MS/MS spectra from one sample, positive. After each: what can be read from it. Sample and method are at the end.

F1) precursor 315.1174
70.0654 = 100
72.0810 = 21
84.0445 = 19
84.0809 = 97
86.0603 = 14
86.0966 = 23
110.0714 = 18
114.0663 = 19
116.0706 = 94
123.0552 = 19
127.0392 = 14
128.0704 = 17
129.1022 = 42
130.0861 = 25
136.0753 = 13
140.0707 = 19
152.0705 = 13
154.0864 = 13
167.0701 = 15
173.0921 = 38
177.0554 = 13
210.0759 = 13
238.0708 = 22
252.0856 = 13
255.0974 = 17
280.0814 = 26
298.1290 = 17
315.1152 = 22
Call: Ion formula probably C11H20N2NaO7+. Another ion of the same compound would help confirm this. tR 27 s.
Assigned peaks: 315.1152 C11H20N2NaO7+ (precursor); 255.0974 C11H15N2O5+ loss of H5NaO2; 252.0856 C10H15NNaO5+ loss of CH5NO2; 238.0708 C11H12NO5+ loss of H8NNaO2; 210.0759 C10H12NO4+; 177.0554 C10H9O3+; 173.0921 C7H13N2O3+; 167.0701 C9H11O3+; 154.0864 C8H12NO2+; 152.0705 C8H10NO2+; 140.0707 C7H10NO2+; 136.0753 C8H10NO+; 130.0861 C6H12NO2+; 129.1022 C6H13N2O+; 128.0704 C6H10NO2+; 127.0392 C6H7O3+; 123.0552 C6H7N2O+; 116.0706 C5H10NO2+; 86.0966 C5H12N+; 86.0603 C4H8NO+; 84.0809 C5H10N+; 84.0445 C4H6NO+; 72.0810 C4H10N+; 70.0654 C4H8N+

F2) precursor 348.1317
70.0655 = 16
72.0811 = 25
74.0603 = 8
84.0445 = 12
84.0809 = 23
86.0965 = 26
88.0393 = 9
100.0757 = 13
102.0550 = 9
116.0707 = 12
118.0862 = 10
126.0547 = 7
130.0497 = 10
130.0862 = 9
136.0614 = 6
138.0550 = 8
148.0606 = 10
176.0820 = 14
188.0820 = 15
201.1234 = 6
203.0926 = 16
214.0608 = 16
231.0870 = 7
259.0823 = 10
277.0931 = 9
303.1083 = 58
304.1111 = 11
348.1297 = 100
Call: Small ions: 130.0497 C5H8NO3+, 118.0862 C5H12NO2+, 116.0707 C5H10NO2+, 102.0550 C4H8NO2+, 88.0393 C3H6NO2+, 86.0965 C5H12N+, 84.0809 C5H10N+, 84.0445 C4H6NO+, 74.0603 C3H8NO+, 72.0811 C4H10N+, 70.0655 C4H8N+. Often a marker: 86.0965 (leucine or isoleucine immonium), 84.0809 (lysine or pipecolate immonium), 84.0445 (glutamate or glutamine fragment); isomers are possible. tR 27 s.

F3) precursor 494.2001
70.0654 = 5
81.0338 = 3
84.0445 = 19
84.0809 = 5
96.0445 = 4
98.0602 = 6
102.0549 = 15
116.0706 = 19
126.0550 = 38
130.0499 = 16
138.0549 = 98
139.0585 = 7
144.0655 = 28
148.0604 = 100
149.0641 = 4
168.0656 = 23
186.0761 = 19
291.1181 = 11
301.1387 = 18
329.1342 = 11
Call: [M+H]+ of C19H31N3O12; a weak lead is CC(=O)NC1C(O)OC(CO)C(O)C1OC(C)C(=O)NC(C)C(=O)NC(CCC(=O)O)C(=O)O or something close to it. tR 27 s.
Assigned peaks: 329.1342 C14H21N2O7+; 301.1387 C13H21N2O6+; 291.1181 C11H19N2O7+; 186.0761 C8H12NO4+; 168.0656 C8H10NO3+; 148.0604 C5H10NO4+; 144.0655 C6H10NO3+; 138.0549 C7H8NO2+; 130.0499 C5H8NO3+; 126.0550 C6H8NO2+; 116.0706 C5H10NO2+; 102.0549 C4H8NO2+; 98.0602 C5H8NO+; 96.0445 C5H6NO+; 84.0809 C5H10N+; 84.0445 C4H6NO+; 70.0654 C4H8N+
Ranked candidates for C19H31N3O12 [M+H]+: CC(=O)NC1C(O)OC(CO)C(O)C1OC(C)C(=O)NC(C)C(=O)NC(CCC(=O)O)C(=O)O, p=59%; not listed, p=41%

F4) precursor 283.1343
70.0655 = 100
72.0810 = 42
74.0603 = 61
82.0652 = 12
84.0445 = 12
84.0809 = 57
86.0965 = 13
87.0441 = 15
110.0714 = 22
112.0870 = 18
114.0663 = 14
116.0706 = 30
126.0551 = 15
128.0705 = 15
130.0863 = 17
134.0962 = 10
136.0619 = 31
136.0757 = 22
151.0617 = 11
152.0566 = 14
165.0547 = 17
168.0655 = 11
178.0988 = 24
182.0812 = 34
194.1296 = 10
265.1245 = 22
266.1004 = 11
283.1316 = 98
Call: Neutral losses: H2O to 265.1245. Small ions: 87.0441 C4H7O2+, 86.0965 C5H12N+, 84.0809 C5H10N+, 82.0652 C5H8N+, 74.0603 C3H8NO+, 72.0810 C4H10N+, 70.0655 C4H8N+. Often a marker: 84.0809 (lysine or pipecolate immonium), 70.0655 (proline immonium); isomers are possible. tR 27 s.

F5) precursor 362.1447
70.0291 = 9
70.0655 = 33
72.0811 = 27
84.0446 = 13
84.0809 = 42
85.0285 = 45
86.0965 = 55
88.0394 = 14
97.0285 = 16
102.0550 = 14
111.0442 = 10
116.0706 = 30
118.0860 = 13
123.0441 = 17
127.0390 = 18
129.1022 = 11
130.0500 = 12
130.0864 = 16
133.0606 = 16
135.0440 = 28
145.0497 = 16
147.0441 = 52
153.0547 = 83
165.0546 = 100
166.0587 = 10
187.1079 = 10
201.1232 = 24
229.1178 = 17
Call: Ion formula probably C15H24NO9+. tR 28 s.
Assigned peaks: 165.0546 C9H9O3+; 153.0547 C8H9O3+; 147.0441 C9H7O2+; 145.0497 C6H9O4+; 135.0440 C8H7O2+; 127.0390 C6H7O3+; 123.0441 C7H7O2+; 111.0442 C6H7O2+; 97.0285 C5H5O2+; 85.0285 C4H5O2+

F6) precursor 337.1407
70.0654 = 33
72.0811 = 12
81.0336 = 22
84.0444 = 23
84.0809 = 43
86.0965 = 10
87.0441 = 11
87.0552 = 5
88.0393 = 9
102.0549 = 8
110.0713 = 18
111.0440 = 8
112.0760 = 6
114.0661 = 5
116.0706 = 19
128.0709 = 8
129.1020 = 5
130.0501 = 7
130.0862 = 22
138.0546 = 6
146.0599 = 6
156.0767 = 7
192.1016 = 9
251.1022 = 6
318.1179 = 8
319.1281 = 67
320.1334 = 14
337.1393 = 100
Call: Ion formula probably C16H21N2O6+. This scan alone may not settle the call. tR 28 s.
Assigned peaks: 337.1393 C16H21N2O6+ (precursor); 319.1281 C16H19N2O5+ loss of H2O; 251.1022 C12H15N2O4+ loss of C4H6O2; 192.1016 C11H14NO2+; 146.0599 C9H8NO+; 138.0546 C7H8NO2+; 130.0862 C6H12NO2+; 130.0501 C5H8NO3+; 129.1020 C6H13N2O+; 128.0709 C6H10NO2+; 116.0706 C5H10NO2+; 112.0760 C6H10NO+; 111.0440 C6H7O2+; 102.0549 C4H8NO2+; 88.0393 C3H6NO2+; 87.0552 C3H7N2O+; 87.0441 C4H7O2+; 86.0965 C5H12N+; 84.0809 C5H10N+; 84.0444 C4H6NO+; 81.0336 C5H5O+; 72.0811 C4H10N+; 70.0654 C4H8N+

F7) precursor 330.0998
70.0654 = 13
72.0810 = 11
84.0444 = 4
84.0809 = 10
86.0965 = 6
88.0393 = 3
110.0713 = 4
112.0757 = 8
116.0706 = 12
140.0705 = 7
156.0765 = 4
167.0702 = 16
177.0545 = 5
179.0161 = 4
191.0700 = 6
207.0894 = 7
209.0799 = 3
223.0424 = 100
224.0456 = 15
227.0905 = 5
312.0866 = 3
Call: Small ions: 116.0706 C5H10NO2+, 86.0965 C5H12N+, 84.0809 C5H10N+, 72.0810 C4H10N+, 70.0654 C4H8N+. tR 29 s.

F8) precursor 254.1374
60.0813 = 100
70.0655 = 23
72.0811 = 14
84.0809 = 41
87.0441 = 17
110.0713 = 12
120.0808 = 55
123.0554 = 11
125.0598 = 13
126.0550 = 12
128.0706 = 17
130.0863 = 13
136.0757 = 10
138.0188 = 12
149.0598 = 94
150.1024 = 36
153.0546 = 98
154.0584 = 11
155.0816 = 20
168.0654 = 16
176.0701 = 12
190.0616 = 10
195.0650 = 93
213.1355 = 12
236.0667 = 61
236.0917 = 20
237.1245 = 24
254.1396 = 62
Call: Ion formula probably C13H20NO4+. The call may need more than this one scan. tR 29 s.
Assigned peaks: 254.1396 C13H20NO4+ (precursor); 195.0650 C10H11O4+ loss of C3H9N; 190.0616 C11H10O3+•; 176.0701 C10H10NO2+ loss of C3H10O2; 168.0654 C8H10NO3+ loss of C5H10O; 153.0546 C8H9O3+; 149.0598 C9H9O2+; 138.0188 C6H4NO3+; 136.0757 C8H10NO+; 130.0863 C6H12NO2+; 128.0706 C6H10NO2+; 126.0550 C6H8NO2+; 125.0598 C7H9O2+; 120.0808 C8H10N+; 87.0441 C4H7O2+; 84.0809 C5H10N+; 72.0811 C4H10N+; 70.0655 C4H8N+; 60.0813 C3H10N+

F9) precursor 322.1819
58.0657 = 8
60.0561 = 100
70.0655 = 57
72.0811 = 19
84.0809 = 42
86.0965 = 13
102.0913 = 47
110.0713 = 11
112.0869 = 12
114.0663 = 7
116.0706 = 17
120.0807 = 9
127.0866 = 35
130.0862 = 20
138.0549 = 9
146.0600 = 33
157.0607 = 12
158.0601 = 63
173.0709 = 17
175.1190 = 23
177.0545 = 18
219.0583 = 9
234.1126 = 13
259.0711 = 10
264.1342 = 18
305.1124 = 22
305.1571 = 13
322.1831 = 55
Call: Small ions: 120.0807 C8H10N+, 116.0706 C5H10NO2+, 86.0965 C5H12N+, 84.0809 C5H10N+, 72.0811 C4H10N+, 70.0655 C4H8N+, 58.0657 C3H8N+. Often a marker: 84.0809 (lysine or pipecolate immonium), 70.0655 (proline immonium); isomers are possible. tR 29 s.

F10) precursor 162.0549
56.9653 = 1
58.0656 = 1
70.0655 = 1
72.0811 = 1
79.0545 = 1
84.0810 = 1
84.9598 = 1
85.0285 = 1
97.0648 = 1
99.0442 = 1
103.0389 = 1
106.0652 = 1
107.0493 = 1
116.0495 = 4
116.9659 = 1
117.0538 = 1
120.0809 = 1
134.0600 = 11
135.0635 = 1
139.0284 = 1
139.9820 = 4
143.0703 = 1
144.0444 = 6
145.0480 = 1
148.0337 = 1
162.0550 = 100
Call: Ion C9H8NO2+, likely [M+H]+ of C9H7NO2; structure open. This scan alone may not settle the call. tR 30 s.
Assigned peaks: 162.0550 C9H8NO2+ (precursor); 144.0444 C9H6NO+ loss of H2O; 134.0600 C8H8NO+ loss of CO; 116.0495 C8H6N+ loss of CH2O2; 107.0493 C7H7O+ loss of C2HNO; 106.0652 C7H8N+ loss of C2O2; 85.0285 C4H5O2+ loss of C5H3N; 79.0545 C6H7+ loss of C3HNO2
Ranked candidates for C9H7NO2 [M+H]+: Quinoline-4,8-diol, Oc1ccnc2c(O)cccc12, p=10%; 7-Methylisatin, Cc1cccc2c1NC(=O)C2=O, p=9%; Jineol, Oc1cnc2c(O)cccc2c1, p=9%; not listed, p=72%

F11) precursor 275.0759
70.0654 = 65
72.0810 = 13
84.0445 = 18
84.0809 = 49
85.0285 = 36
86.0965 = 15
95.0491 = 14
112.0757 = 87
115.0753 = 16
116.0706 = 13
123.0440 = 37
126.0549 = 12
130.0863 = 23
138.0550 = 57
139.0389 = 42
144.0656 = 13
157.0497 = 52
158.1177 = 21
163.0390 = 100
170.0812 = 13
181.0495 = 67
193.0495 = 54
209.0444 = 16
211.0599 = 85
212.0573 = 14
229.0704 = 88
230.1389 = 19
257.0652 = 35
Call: Ion C10H12N4NaO4+, likely [M+Na]+ of C10H12N4O4; structure open. This scan alone may not settle the call. tR 30 s.
Assigned peaks: 257.0652 C10H10N4NaO3+ loss of H2O; 229.0704 C9H10N4NaO2+ loss of CH2O2; 211.0599 C9H8N4NaO+ loss of CH2O2 + H2O; 170.0812 C8H12NO3+; 157.0497 C7H9O4+; 144.0656 C6H10NO3+; 139.0389 C7H7O3+; 138.0550 C7H8NO2+; 126.0549 C6H8NO2+; 123.0440 C7H7O2+; 116.0706 C5H10NO2+; 115.0753 C6H11O2+; 112.0757 C6H10NO+; 95.0491 C6H7O+; 85.0285 C4H5O2+; 84.0809 C5H10N+; 84.0445 C4H6NO+; 72.0810 C4H10N+; 70.0654 C4H8N+
Ranked candidates for C10H12N4O4 [M+Na]+: Deoxyinosine, O=c1[nH]cnc2c1ncn2C1CC(O)C(CO)O1, p=23%; not listed, p=77%

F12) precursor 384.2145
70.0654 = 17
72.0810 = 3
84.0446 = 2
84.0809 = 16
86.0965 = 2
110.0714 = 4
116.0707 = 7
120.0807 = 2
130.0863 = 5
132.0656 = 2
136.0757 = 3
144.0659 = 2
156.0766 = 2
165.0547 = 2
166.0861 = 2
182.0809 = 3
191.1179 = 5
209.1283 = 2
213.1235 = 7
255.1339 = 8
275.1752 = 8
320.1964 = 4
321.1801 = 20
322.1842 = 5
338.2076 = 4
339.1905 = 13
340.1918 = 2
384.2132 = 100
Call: Ion formula probably C18H30N3O6+. tR 30 s.
Assigned peaks: 384.2132 C18H30N3O6+ (precursor); 339.1905 C17H27N2O5+ loss of CH3NO; 338.2076 C17H28N3O4+ loss of CH2O2; 321.1801 C17H25N2O4+ loss of CH5NO2; 320.1964 C17H26N3O3+ loss of CH2O2 + H2O; 275.1752 C16H23N2O2+; 255.1339 C12H19N2O4+; 213.1235 C10H17N2O3+; 209.1283 C11H17N2O2+; 191.1179 C11H15N2O+; 182.0809 C9H12NO3+; 166.0861 C9H12NO2+; 165.0547 C9H9O3+; 156.0766 C6H10N3O2+; 144.0659 C6H10NO3+; 136.0757 C8H10NO+; 132.0656 C5H10NO3+; 130.0863 C6H12NO2+; 120.0807 C8H10N+; 116.0707 C5H10NO2+; 110.0714 C5H8N3+; 86.0965 C5H12N+; 84.0809 C5H10N+; 84.0446 C4H6NO+; 72.0810 C4H10N+; 70.0654 C4H8N+

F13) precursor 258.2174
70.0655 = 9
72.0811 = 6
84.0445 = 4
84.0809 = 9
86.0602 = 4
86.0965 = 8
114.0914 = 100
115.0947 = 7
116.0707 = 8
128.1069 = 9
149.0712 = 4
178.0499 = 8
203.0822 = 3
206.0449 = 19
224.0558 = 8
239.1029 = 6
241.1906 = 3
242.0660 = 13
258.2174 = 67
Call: Ion C13H28N3O2+, likely [M+H]+ of C13H27N3O2; structure open. tR 31 s.
Assigned peaks: 258.2174 C13H28N3O2+ (precursor); 128.1069 C7H14NO+; 116.0707 C5H10NO2+; 114.0914 C6H12NO+; 86.0965 C5H12N+; 84.0809 C5H10N+; 72.0811 C4H10N+; 70.0655 C4H8N+
Ranked candidates for C13H27N3O2 [M+H]+: N-[4-[3-(propanoylamino)propylamino]butyl]propanamide, CCC(=O)NCCCCNCCCNC(=O)CC, p=25%; CCCC(=O)NCCCNCCCCNC(C)=O (in silico), p=3%; not listed, p=72%

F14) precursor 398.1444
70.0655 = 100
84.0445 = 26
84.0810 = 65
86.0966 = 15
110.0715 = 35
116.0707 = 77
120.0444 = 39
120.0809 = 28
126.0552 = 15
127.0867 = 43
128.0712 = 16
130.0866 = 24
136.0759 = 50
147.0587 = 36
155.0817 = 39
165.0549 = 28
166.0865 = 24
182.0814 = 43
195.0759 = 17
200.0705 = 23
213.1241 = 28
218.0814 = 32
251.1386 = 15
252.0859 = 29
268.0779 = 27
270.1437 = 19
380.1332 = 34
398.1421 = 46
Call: Neutral losses: H2O to 380.1332, C6H10O4 to 252.0859, C6H12O6 to 218.0814. Small ions: 130.0866 C6H12NO2+, 128.0712 C6H10NO2+, 126.0552 C6H8NO2+, 120.0809 C8H10N+, 116.0707 C5H10NO2+, 86.0966 C5H12N+, 84.0810 C5H10N+, 84.0445 C4H6NO+, 70.0655 C4H8N+. Often a marker: 120.0809 (phenylalanine immonium), 86.0966 (leucine or isoleucine immonium), 84.0810 (lysine or pipecolate immonium); isomers are possible. tR 31 s.

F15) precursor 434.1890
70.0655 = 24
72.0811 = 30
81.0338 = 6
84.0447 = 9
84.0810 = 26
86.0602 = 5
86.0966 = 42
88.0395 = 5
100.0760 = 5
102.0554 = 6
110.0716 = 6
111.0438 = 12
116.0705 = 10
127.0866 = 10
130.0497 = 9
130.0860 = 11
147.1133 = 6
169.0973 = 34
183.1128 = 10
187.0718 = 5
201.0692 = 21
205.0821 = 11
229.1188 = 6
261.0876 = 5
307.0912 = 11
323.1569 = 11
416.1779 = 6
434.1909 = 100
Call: Ion C17H32N5O4S2+, likely [M+H]+ of C17H31N5O4S2; structure open. This scan alone may not settle the call. tR 31 s.
Assigned peaks: 434.1909 C17H32N5O4S2+ (precursor); 416.1779 C17H30N5O3S2+ loss of H2O; 323.1569 C12H27N4O2S2+; 261.0876 C8H15N5O3S+•; 229.1188 C10H17N2O4+; 205.0821 C8H17N2S2+; 187.0718 C7H11N2O4+; 183.1128 C9H15N2O2+; 169.0973 C8H13N2O2+; 147.1133 C6H15N2O2+; 130.0860 C6H12NO2+; 130.0497 C5H8NO3+; 127.0866 C6H11N2O+; 116.0705 C5H10NO2+; 111.0438 C6H7O2+; 110.0716 C5H8N3+; 102.0554 C4H8NO2+; 100.0760 C5H10NO+; 88.0395 C3H6NO2+; 86.0966 C5H12N+; 86.0602 C4H8NO+; 84.0810 C5H10N+; 84.0447 C4H6NO+; 81.0338 C5H5O+; 72.0811 C4H10N+; 70.0655 C4H8N+

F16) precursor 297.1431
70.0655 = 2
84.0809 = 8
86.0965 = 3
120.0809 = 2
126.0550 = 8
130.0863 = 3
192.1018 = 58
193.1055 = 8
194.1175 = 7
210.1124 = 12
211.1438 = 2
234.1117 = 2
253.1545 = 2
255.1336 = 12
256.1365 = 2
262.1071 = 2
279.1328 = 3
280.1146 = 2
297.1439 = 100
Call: Ion C14H21N2O5+, likely [M+H]+ of C14H20N2O5; structure open. Likely class: Carboxylic acids and derivatives. tR 32 s.
Assigned peaks: 297.1439 C14H21N2O5+ (precursor); 279.1328 C14H19N2O4+ loss of H2O; 255.1336 C12H19N2O4+ loss of C2H2O; 253.1545 C13H21N2O3+ loss of CO2; 234.1117 C13H16NO3+ loss of CH5NO2; 210.1124 C11H16NO3+ loss of C3H5NO2; 194.1175 C11H16NO2+; 192.1018 C11H14NO2+; 130.0863 C6H12NO2+; 126.0550 C6H8NO2+; 86.0965 C5H12N+; 84.0809 C5H10N+; 70.0655 C4H8N+
Ranked candidates for C14H20N2O5 [M+H]+: CC(=O)NC(CCCCn1cc(O)c(=O)cc1C)C(=O)O (in silico), p=10%; CC(=O)NC(CCCCn1ccc(=O)c(O)c1C)C(=O)O (in silico), p=5%; CC(=O)NC(CCCCNCC(=O)c1ccco1)C(=O)O (in silico), p=3%; not listed, p=82%

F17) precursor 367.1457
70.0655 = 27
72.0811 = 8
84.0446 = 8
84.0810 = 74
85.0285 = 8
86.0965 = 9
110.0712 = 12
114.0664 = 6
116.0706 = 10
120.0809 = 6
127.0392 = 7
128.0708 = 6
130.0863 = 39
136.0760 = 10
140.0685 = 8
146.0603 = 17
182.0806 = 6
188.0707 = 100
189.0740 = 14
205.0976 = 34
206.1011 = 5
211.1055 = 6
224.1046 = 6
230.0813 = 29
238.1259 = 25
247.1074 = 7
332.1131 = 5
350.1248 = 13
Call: Small ions: 136.0760 C8H10NO+, 127.0392 C6H7O3+, 120.0809 C8H10N+, 116.0706 C5H10NO2+, 86.0965 C5H12N+, 85.0285 C4H5O2+, 84.0810 C5H10N+, 84.0446 C4H6NO+, 72.0811 C4H10N+, 70.0655 C4H8N+. Often a marker: 84.0810 (lysine or pipecolate immonium), 70.0655 (proline immonium); isomers are possible. tR 33 s.

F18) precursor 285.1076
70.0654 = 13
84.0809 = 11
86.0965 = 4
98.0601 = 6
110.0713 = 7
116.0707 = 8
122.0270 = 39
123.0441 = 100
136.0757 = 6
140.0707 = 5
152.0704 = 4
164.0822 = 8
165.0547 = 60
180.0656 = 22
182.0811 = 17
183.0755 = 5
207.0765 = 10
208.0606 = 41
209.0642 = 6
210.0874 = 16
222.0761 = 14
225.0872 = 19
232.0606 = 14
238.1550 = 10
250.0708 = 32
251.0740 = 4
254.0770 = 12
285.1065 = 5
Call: Ion formula probably C12H17N2O6+. tR 33 s.
Assigned peaks: 285.1065 C12H17N2O6+ (precursor); 250.0708 C12H12NO5+ loss of H2O + NH3; 232.0606 C12H10NO4+ loss of 2 H2O + NH3; 225.0872 C10H13N2O4+ loss of C2H4O2; 222.0761 C11H12NO4+ loss of CH5NO2; 208.0606 C10H10NO4+ loss of C2H7NO2; 207.0765 C10H11N2O3+ loss of C2H6O3; 183.0755 C8H11N2O3+; 182.0811 C9H12NO3+; 180.0656 C9H10NO3+; 165.0547 C9H9O3+; 152.0704 C8H10NO2+; 140.0707 C7H10NO2+; 136.0757 C8H10NO+; 123.0441 C7H7O2+; 116.0707 C5H10NO2+; 98.0601 C5H8NO+; 86.0965 C5H12N+; 84.0809 C5H10N+; 70.0654 C4H8N+

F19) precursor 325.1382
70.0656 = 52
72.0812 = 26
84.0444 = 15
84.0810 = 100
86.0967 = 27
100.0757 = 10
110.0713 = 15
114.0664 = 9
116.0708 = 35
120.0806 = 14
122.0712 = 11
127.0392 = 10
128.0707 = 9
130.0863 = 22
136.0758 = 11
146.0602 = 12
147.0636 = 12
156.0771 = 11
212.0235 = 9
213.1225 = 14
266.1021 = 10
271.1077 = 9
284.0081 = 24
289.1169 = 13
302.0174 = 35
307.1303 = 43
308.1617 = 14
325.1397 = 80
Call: Ion C15H21N2O6+, likely [M+H]+ of C15H20N2O6; structure open. This scan alone may not settle the call. tR 34 s.
Assigned peaks: 325.1397 C15H21N2O6+ (precursor); 307.1303 C15H19N2O5+ loss of H2O; 289.1169 C15H17N2O4+ loss of 2 H2O; 271.1077 C15H15N2O3+ loss of 3 H2O; 266.1021 C13H16NO5+ loss of C2H5NO; 213.1225 C10H17N2O3+; 146.0602 C9H8NO+; 136.0758 C8H10NO+; 130.0863 C6H12NO2+; 128.0707 C6H10NO2+; 127.0392 C6H7O3+; 120.0806 C8H10N+; 116.0708 C5H10NO2+; 100.0757 C5H10NO+; 86.0967 C5H12N+; 84.0810 C5H10N+; 84.0444 C4H6NO+; 72.0812 C4H10N+; 70.0656 C4H8N+

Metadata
Species: Mus musculus
Acquired on: Q Exactive
Study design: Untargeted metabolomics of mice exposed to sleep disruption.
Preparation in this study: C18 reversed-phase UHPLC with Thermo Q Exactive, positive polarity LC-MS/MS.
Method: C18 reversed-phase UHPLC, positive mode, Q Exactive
Treatment: sleep disruption (group not specified)
Strain: C57BL/6N
Dataset: ONR MouseStudy
